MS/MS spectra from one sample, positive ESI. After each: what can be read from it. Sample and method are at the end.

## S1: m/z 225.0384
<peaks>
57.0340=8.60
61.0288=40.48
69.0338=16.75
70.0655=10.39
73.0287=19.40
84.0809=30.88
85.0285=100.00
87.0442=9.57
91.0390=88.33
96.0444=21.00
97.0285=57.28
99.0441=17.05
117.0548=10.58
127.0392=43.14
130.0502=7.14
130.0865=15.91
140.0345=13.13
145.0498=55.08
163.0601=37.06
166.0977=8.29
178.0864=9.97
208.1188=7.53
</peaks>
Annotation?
Small ions: 163.0601 C6H11O5+, 145.0498 C6H9O4+, 127.0392 C6H7O3+, 117.0548 C5H9O3+, 99.0441 C5H7O2+, 97.0285 C5H5O2+, 91.0390 C3H7O3+, 87.0442 C4H7O2+, 85.0285 C4H5O2+, 73.0287 C3H5O2+, 69.0338 C4H5O+, 61.0288 C2H5O2+, 57.0340 C3H5O+. Often a marker: 163.0601 (hexose oxonium); isomers are possible. Observed at 0.3 min.

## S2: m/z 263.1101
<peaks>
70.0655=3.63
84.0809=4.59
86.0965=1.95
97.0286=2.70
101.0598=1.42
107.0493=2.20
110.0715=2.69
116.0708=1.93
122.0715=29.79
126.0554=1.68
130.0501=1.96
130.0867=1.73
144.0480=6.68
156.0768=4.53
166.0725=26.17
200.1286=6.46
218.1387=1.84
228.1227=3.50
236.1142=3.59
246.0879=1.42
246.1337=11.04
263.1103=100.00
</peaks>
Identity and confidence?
Small ions: 156.0768 C6H10N3O2+, 130.0867 C6H12NO2+, 130.0501 C5H8NO3+, 126.0554 C6H8NO2+, 122.0715 C6H8N3+, 116.0708 C5H10NO2+, 110.0715 C5H8N3+, 107.0493 C7H7O+, 97.0286 C5H5O2+, 86.0965 C5H12N+, 84.0809 C5H10N+, 70.0655 C4H8N+. Often a marker: 84.0809 (lysine or pipecolate immonium); isomers are possible. Observed at 0.3 min.

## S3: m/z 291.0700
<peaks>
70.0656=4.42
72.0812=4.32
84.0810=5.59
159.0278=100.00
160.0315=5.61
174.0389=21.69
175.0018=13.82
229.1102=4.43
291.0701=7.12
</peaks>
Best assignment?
Likely Inosine, O=c1nc[nH]c2c1ncn2C1OC(CO)C(O)C1O (C10H12N4O5, [M+Na]+). Observed at 0.4 min.
Peaks: 291.0701 = precursor | 174.0389 = C4H6N4O4+• | 159.0278 = C5H4N4NaO+ | 84.0810 = C5H10N+ | 72.0812 = C4H10N+ | 70.0656 = C4H8N+
Ranked candidates for C10H12N4O5 [M+Na]+: Inosine, O=c1nc[nH]c2c1ncn2C1OC(CO)C(O)C1O, p=79% | none of these, p=21%

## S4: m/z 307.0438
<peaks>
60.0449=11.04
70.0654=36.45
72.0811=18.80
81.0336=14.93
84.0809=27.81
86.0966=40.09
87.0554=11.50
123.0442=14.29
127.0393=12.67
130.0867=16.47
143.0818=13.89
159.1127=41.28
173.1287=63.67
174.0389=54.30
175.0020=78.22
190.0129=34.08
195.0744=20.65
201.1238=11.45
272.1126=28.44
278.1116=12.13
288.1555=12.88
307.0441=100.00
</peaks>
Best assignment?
Neutral losses: C5H8O4 to 175.0020. Small ions: 143.0818 C6H11N2O2+, 130.0867 C6H12NO2+, 127.0393 C6H7O3+, 123.0442 C7H7O2+, 87.0554 C3H7N2O+, 86.0966 C5H12N+, 84.0809 C5H10N+, 81.0336 C5H5O+, 72.0811 C4H10N+, 70.0654 C4H8N+, 60.0449 C2H6NO+. Often a marker: 86.0966 (leucine or isoleucine immonium), 84.0809 (lysine or pipecolate immonium), 70.0654 (proline immonium); isomers are possible. Observed at 0.4 min.

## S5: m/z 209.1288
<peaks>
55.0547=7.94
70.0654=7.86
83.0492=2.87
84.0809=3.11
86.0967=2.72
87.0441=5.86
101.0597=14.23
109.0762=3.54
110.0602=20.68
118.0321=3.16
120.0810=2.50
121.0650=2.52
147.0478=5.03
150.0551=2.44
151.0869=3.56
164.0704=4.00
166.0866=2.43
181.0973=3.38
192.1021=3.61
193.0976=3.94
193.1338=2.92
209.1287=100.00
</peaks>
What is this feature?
Tentative composition C11H17N2O2+. This scan alone may not settle the call. Observed at 0.5 min.
Peaks: 209.1287 = precursor | 193.0976 = C10H13N2O2+ loss of CH4 | 192.1021 = C11H14NO2+ loss of NH3 | 181.0973 = C9H13N2O2+ loss of C2H4 | 166.0866 = C9H12NO2+ loss of C2H5N | 164.0704 = C9H10NO2+ loss of C2H7N | 151.0869 = C8H11N2O+ loss of C3H6O | 150.0551 = C8H8NO2+ loss of C3H9N | 121.0650 = C8H9O+ loss of C3H8N2O | 120.0810 = C8H10N+ loss of C3H7NO2 | 110.0602 = C6H8NO+ loss of C5H9NO | 109.0762 = C6H9N2+ | 101.0597 = C5H9O2+ | 87.0441 = C4H7O2+ | 86.0967 = C5H12N+ | 84.0809 = C5H10N+ | 83.0492 = C5H7O+ | 70.0654 = C4H8N+ | 55.0547 = C4H7+

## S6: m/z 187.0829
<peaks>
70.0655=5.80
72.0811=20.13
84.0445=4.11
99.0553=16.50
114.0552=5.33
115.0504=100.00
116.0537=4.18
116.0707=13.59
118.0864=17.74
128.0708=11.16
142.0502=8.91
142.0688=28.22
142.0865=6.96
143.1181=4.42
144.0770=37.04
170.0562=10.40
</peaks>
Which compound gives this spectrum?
Ion C6H11N4O3+, likely [M+H]+ of C6H10N4O3; structure open. Observed at 0.3 min.
Peaks: 170.0562 = C6H8N3O3+ loss of NH3 | 144.0770 = C5H10N3O2+ loss of HNCO | 116.0707 = C5H10NO2+ loss of CHN3O | 115.0504 = C4H7N2O2+ loss of C2H4N2O | 114.0552 = C5H8NO2+ loss of CH3N3O | 99.0553 = C4H7N2O+ loss of C2H4N2O2 | 84.0445 = C4H6NO+ | 72.0811 = C4H10N+ | 70.0655 = C4H8N+

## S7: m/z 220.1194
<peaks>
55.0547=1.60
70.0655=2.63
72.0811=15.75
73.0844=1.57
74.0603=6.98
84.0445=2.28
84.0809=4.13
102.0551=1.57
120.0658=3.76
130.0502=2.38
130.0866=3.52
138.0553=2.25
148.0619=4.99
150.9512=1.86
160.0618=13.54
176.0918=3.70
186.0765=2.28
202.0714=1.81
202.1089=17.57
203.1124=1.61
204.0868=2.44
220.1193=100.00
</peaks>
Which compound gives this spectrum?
Tentatively Zeatin, CC(=CCNc1nc[nH]c2ncnc1-2)CO (C10H13N5O, [M+H]+). Observed at 0.3 min.
Peaks: 220.1193 = precursor | 202.1089 = C10H12N5+ loss of H2O | 160.0618 = C7H6N5+ loss of C3H8O | 148.0619 = C6H6N5+ loss of C4H8O | 84.0809 = C5H10N+ | 84.0445 = C4H6NO+ | 74.0603 = C3H8NO+ | 72.0811 = C4H10N+ | 70.0655 = C4H8N+ | 55.0547 = C4H7+
Ranked candidates for C10H13N5O [M+H]+: Zeatin, CC(=CCNc1nc[nH]c2ncnc1-2)CO, p=64% | 1-(7H-purin-6-yl)piperidin-4-ol, OC1CCN(c2ncnc3nc[nH]c23)CC1, p=3% | none of these, p=33%

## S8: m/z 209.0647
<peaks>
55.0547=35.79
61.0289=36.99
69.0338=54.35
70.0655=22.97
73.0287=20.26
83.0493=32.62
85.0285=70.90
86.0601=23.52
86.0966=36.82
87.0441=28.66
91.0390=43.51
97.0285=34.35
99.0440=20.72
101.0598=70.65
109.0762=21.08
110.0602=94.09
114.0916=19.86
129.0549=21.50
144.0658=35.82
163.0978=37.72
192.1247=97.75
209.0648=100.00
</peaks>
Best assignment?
Small ions: 144.0658 C6H10NO3+, 129.0549 C6H9O3+, 101.0598 C5H9O2+, 99.0440 C5H7O2+, 97.0285 C5H5O2+, 91.0390 C3H7O3+, 87.0441 C4H7O2+, 86.0601 C4H8NO+, 85.0285 C4H5O2+, 83.0493 C5H7O+, 73.0287 C3H5O2+, 69.0338 C4H5O+, 61.0289 C2H5O2+, 55.0547 C4H7+. Observed at 0.3 min.
